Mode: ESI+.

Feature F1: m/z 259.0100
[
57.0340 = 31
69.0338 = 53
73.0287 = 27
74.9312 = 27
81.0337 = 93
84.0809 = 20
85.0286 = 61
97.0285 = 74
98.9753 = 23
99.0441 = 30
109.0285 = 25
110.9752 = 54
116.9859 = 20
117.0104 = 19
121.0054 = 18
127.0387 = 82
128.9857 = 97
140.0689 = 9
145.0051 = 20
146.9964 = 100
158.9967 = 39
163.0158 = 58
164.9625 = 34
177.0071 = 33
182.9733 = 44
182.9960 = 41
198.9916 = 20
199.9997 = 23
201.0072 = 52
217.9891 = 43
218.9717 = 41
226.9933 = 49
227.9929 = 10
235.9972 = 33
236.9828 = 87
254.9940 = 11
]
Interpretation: By mass alone: 85.0286 C4H5O2+, 73.0287 C3H5O2+, 69.0338 C4H5O+, 57.0340 C3H5O+. Elutes at 2.0 min.

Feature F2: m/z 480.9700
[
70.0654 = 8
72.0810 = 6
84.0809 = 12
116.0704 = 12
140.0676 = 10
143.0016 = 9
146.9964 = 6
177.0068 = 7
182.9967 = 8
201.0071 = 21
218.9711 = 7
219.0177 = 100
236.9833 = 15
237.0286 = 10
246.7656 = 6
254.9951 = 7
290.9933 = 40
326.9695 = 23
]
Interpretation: By mass alone: 116.0704 C5H10NO2+, 84.0809 C5H10N+, 72.0810 C4H10N+, 70.0654 C4H8N+. Elutes at 2.1 min.

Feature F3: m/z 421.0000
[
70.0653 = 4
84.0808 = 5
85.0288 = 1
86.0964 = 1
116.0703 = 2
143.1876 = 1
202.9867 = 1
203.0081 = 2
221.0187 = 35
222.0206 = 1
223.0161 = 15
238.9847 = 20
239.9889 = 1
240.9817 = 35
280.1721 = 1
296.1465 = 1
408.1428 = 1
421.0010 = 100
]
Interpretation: By mass alone: 116.0703 C5H10NO2+, 84.0808 C5H10N+, 70.0653 C4H8N+. Elutes at 2.0 min.

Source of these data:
Mass spectrometer: Q Exactive
Run type: blank
Method: C18 positive ESI, Q Exactive
Project: Amerindians UrbanizationGradient
